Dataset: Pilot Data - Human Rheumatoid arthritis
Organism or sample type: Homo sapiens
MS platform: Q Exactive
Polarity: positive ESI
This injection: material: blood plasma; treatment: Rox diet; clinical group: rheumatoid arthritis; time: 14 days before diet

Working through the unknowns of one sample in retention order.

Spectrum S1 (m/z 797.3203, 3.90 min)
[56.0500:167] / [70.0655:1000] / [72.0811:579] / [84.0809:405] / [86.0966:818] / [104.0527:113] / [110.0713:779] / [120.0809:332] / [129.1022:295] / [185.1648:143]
Fragments with one fitting formula: 120.0809 C8H10N+, 110.0713 C5H8N3+, 86.0966 C5H12N+, 84.0809 C5H10N+, 72.0811 C4H10N+, 70.0655 C4H8N+, 56.0500 C3H6N+. Possible markers: 120.0809 (phenylalanine immonium), 110.0713 (histidine immonium), 86.0966 (leucine or isoleucine immonium).

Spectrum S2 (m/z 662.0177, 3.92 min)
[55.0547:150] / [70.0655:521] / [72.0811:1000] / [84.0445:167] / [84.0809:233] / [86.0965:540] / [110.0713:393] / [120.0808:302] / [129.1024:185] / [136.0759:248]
Fragments with one fitting formula: 136.0759 C8H10NO+, 129.1024 C6H13N2O+, 120.0808 C8H10N+, 110.0713 C5H8N3+, 86.0965 C5H12N+, 84.0809 C5H10N+, 84.0445 C4H6NO+, 72.0811 C4H10N+, 70.0655 C4H8N+, 55.0547 C4H7+. Possible markers: 136.0759 (tyrosine immonium), 120.0808 (phenylalanine immonium), 110.0713 (histidine immonium).

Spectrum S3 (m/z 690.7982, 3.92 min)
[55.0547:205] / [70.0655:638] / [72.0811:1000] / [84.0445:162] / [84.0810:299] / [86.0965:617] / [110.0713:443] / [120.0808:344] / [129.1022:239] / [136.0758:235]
Fragments with one fitting formula: 136.0758 C8H10NO+, 120.0808 C8H10N+, 110.0713 C5H8N3+, 86.0965 C5H12N+, 84.0810 C5H10N+, 84.0445 C4H6NO+, 72.0811 C4H10N+, 70.0655 C4H8N+, 55.0547 C4H7+. Possible markers: 136.0758 (tyrosine immonium), 120.0808 (phenylalanine immonium), 110.0713 (histidine immonium).

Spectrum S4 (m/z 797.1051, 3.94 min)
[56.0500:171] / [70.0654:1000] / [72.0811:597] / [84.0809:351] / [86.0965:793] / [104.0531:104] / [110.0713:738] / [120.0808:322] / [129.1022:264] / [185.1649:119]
Fragments with one fitting formula: 120.0808 C8H10N+, 110.0713 C5H8N3+, 86.0965 C5H12N+, 84.0809 C5H10N+, 72.0811 C4H10N+, 70.0654 C4H8N+, 56.0500 C3H6N+. Possible markers: 120.0808 (phenylalanine immonium), 110.0713 (histidine immonium), 86.0965 (leucine or isoleucine immonium).

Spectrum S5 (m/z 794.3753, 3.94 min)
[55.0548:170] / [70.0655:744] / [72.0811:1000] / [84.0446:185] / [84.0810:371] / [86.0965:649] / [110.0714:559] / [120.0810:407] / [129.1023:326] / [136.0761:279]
Fragments with one fitting formula: 136.0761 C8H10NO+, 129.1023 C6H13N2O+, 120.0810 C8H10N+, 110.0714 C5H8N3+, 86.0965 C5H12N+, 84.0810 C5H10N+, 84.0446 C4H6NO+, 72.0811 C4H10N+, 70.0655 C4H8N+, 55.0548 C4H7+. Possible markers: 136.0761 (tyrosine immonium), 120.0810 (phenylalanine immonium), 110.0714 (histidine immonium).

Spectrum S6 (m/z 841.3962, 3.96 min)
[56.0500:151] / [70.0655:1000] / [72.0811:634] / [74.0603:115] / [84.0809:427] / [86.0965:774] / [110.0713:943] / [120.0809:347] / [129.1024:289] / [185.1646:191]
Fragments with one fitting formula: 129.1024 C6H13N2O+, 120.0809 C8H10N+, 110.0713 C5H8N3+, 86.0965 C5H12N+, 84.0809 C5H10N+, 74.0603 C3H8NO+, 72.0811 C4H10N+, 70.0655 C4H8N+, 56.0500 C3H6N+. Possible markers: 120.0809 (phenylalanine immonium), 110.0713 (histidine immonium), 86.0965 (leucine or isoleucine immonium).

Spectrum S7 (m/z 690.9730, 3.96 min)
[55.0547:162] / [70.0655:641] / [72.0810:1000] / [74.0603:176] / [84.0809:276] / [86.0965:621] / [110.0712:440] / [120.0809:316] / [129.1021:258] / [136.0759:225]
Fragments with one fitting formula: 136.0759 C8H10NO+, 120.0809 C8H10N+, 110.0712 C5H8N3+, 86.0965 C5H12N+, 84.0809 C5H10N+, 74.0603 C3H8NO+, 72.0810 C4H10N+, 70.0655 C4H8N+, 55.0547 C4H7+. Possible markers: 136.0759 (tyrosine immonium), 120.0809 (phenylalanine immonium), 110.0712 (histidine immonium).

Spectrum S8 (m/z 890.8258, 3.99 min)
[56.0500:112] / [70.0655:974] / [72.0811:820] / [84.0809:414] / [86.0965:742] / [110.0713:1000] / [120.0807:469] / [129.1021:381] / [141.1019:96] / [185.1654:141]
Fragments with one fitting formula: 120.0807 C8H10N+, 110.0713 C5H8N3+, 86.0965 C5H12N+, 84.0809 C5H10N+, 72.0811 C4H10N+, 70.0655 C4H8N+, 56.0500 C3H6N+. Possible markers: 120.0807 (phenylalanine immonium), 110.0713 (histidine immonium), 86.0965 (leucine or isoleucine immonium).

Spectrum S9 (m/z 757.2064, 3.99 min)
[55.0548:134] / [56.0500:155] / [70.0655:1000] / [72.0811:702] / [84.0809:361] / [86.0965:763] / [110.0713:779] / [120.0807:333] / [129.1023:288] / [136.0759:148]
Fragments with one fitting formula: 136.0759 C8H10NO+, 120.0807 C8H10N+, 110.0713 C5H8N3+, 86.0965 C5H12N+, 84.0809 C5H10N+, 72.0811 C4H10N+, 70.0655 C4H8N+, 56.0500 C3H6N+, 55.0548 C4H7+. Possible markers: 120.0807 (phenylalanine immonium), 110.0713 (histidine immonium), 86.0965 (leucine or isoleucine immonium).

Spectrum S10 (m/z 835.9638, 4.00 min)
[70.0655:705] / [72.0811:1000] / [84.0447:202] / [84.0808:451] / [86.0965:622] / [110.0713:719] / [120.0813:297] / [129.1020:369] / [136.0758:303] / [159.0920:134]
Fragments with one fitting formula: 159.0920 C10H11N2+, 136.0758 C8H10NO+, 120.0813 C8H10N+, 110.0713 C5H8N3+, 86.0965 C5H12N+, 84.0808 C5H10N+, 84.0447 C4H6NO+, 72.0811 C4H10N+, 70.0655 C4H8N+. Possible markers: 136.0758 (tyrosine immonium), 120.0813 (phenylalanine immonium), 110.0713 (histidine immonium).

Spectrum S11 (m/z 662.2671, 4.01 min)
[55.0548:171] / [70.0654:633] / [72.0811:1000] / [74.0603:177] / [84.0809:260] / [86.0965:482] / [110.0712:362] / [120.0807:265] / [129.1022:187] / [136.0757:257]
Fragments with one fitting formula: 136.0757 C8H10NO+, 120.0807 C8H10N+, 110.0712 C5H8N3+, 86.0965 C5H12N+, 84.0809 C5H10N+, 74.0603 C3H8NO+, 72.0811 C4H10N+, 70.0654 C4H8N+, 55.0548 C4H7+. Possible markers: 136.0757 (tyrosine immonium), 120.0807 (phenylalanine immonium), 110.0712 (histidine immonium).

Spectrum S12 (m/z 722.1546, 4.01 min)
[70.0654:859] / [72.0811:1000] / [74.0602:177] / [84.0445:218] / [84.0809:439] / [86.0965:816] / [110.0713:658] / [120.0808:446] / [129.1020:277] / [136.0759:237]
Fragments with one fitting formula: 136.0759 C8H10NO+, 120.0808 C8H10N+, 110.0713 C5H8N3+, 86.0965 C5H12N+, 84.0809 C5H10N+, 84.0445 C4H6NO+, 74.0602 C3H8NO+, 72.0811 C4H10N+, 70.0654 C4H8N+. Possible markers: 136.0759 (tyrosine immonium), 120.0808 (phenylalanine immonium), 110.0713 (histidine immonium).

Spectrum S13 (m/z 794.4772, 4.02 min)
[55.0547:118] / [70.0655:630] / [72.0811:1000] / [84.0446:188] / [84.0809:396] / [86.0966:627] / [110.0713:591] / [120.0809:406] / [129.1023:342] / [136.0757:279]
Fragments with one fitting formula: 136.0757 C8H10NO+, 129.1023 C6H13N2O+, 120.0809 C8H10N+, 110.0713 C5H8N3+, 86.0966 C5H12N+, 84.0809 C5H10N+, 84.0446 C4H6NO+, 72.0811 C4H10N+, 70.0655 C4H8N+, 55.0547 C4H7+. Possible markers: 136.0757 (tyrosine immonium), 120.0809 (phenylalanine immonium), 110.0713 (histidine immonium).

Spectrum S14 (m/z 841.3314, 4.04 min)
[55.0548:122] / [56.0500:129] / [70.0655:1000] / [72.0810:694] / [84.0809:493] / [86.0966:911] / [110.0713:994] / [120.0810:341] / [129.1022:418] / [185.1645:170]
Fragments with one fitting formula: 120.0810 C8H10N+, 110.0713 C5H8N3+, 86.0966 C5H12N+, 84.0809 C5H10N+, 72.0810 C4H10N+, 70.0655 C4H8N+, 56.0500 C3H6N+, 55.0548 C4H7+. Possible markers: 120.0810 (phenylalanine immonium), 110.0713 (histidine immonium), 86.0966 (leucine or isoleucine immonium).

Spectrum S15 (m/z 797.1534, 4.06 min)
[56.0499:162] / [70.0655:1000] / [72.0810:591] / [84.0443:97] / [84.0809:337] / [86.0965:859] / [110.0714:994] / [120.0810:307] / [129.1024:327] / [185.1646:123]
Fragments with one fitting formula: 129.1024 C6H13N2O+, 120.0810 C8H10N+, 110.0714 C5H8N3+, 86.0965 C5H12N+, 84.0809 C5H10N+, 84.0443 C4H6NO+, 72.0810 C4H10N+, 70.0655 C4H8N+, 56.0499 C3H6N+. Possible markers: 120.0810 (phenylalanine immonium), 110.0714 (histidine immonium), 86.0965 (leucine or isoleucine immonium).

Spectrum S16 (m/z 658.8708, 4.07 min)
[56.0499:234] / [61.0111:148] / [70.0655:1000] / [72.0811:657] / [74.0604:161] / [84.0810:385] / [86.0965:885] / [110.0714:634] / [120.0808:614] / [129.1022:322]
Fragments with one fitting formula: 120.0808 C8H10N+, 86.0965 C5H12N+, 84.0810 C5H10N+, 74.0604 C3H8NO+, 72.0811 C4H10N+, 70.0655 C4H8N+, 56.0499 C3H6N+. Possible markers: 120.0808 (phenylalanine immonium), 86.0965 (leucine or isoleucine immonium), 84.0810 (lysine or pipecolate immonium).

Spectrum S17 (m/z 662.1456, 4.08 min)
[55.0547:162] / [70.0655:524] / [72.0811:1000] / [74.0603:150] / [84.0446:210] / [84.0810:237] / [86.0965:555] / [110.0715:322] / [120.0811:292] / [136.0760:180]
Fragments with one fitting formula: 136.0760 C8H10NO+, 120.0811 C8H10N+, 86.0965 C5H12N+, 84.0810 C5H10N+, 84.0446 C4H6NO+, 74.0603 C3H8NO+, 72.0811 C4H10N+, 70.0655 C4H8N+, 55.0547 C4H7+. Possible markers: 136.0760 (tyrosine immonium), 120.0811 (phenylalanine immonium), 86.0965 (leucine or isoleucine immonium).

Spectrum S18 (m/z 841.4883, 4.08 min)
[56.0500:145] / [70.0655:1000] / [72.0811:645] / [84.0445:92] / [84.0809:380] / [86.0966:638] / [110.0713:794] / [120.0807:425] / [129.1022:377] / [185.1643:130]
Fragments with one fitting formula: 120.0807 C8H10N+, 110.0713 C5H8N3+, 86.0966 C5H12N+, 84.0809 C5H10N+, 84.0445 C4H6NO+, 72.0811 C4H10N+, 70.0655 C4H8N+, 56.0500 C3H6N+. Possible markers: 120.0807 (phenylalanine immonium), 110.0713 (histidine immonium), 86.0966 (leucine or isoleucine immonium).

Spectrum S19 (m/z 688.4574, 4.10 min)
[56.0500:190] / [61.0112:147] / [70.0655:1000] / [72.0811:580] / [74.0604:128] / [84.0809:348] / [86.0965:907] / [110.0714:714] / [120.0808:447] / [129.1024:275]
Fragments with one fitting formula: 129.1024 C6H13N2O+, 120.0808 C8H10N+, 86.0965 C5H12N+, 84.0809 C5H10N+, 74.0604 C3H8NO+, 72.0811 C4H10N+, 70.0655 C4H8N+, 56.0500 C3H6N+. Possible markers: 120.0808 (phenylalanine immonium), 86.0965 (leucine or isoleucine immonium), 84.0809 (lysine or pipecolate immonium). Ranked ion formulas (unconfirmed): C35H66N3O8S+ (100% of fragment height).

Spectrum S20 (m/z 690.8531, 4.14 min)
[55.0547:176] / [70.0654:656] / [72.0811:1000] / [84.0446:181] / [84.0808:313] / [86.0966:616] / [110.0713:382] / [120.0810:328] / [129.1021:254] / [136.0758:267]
Fragments with one fitting formula: 136.0758 C8H10NO+, 120.0810 C8H10N+, 110.0713 C5H8N3+, 86.0966 C5H12N+, 84.0808 C5H10N+, 84.0446 C4H6NO+, 72.0811 C4H10N+, 70.0654 C4H8N+, 55.0547 C4H7+. Possible markers: 136.0758 (tyrosine immonium), 120.0810 (phenylalanine immonium), 110.0713 (histidine immonium).

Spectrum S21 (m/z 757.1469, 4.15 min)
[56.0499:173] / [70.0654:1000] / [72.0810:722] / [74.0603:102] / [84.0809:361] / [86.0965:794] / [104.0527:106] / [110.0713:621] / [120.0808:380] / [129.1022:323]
Fragments with one fitting formula: 120.0808 C8H10N+, 110.0713 C5H8N3+, 86.0965 C5H12N+, 84.0809 C5H10N+, 74.0603 C3H8NO+, 72.0810 C4H10N+, 70.0654 C4H8N+, 56.0499 C3H6N+. Possible markers: 120.0808 (phenylalanine immonium), 110.0713 (histidine immonium), 86.0965 (leucine or isoleucine immonium).

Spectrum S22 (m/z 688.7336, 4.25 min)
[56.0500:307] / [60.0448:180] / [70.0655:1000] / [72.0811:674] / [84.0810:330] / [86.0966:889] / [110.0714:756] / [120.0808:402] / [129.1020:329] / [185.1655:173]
Fragments with one fitting formula: 120.0808 C8H10N+, 110.0714 C5H8N3+, 86.0966 C5H12N+, 84.0810 C5H10N+, 72.0811 C4H10N+, 70.0655 C4H8N+, 60.0448 C2H6NO+, 56.0500 C3H6N+. Possible markers: 120.0808 (phenylalanine immonium), 110.0714 (histidine immonium), 86.0966 (leucine or isoleucine immonium).

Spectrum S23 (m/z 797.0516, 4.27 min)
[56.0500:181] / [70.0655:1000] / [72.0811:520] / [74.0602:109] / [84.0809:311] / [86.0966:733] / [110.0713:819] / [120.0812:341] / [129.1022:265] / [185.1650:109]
Fragments with one fitting formula: 120.0812 C8H10N+, 110.0713 C5H8N3+, 86.0966 C5H12N+, 84.0809 C5H10N+, 74.0602 C3H8NO+, 72.0811 C4H10N+, 70.0655 C4H8N+, 56.0500 C3H6N+. Possible markers: 120.0812 (phenylalanine immonium), 110.0713 (histidine immonium), 86.0966 (leucine or isoleucine immonium).
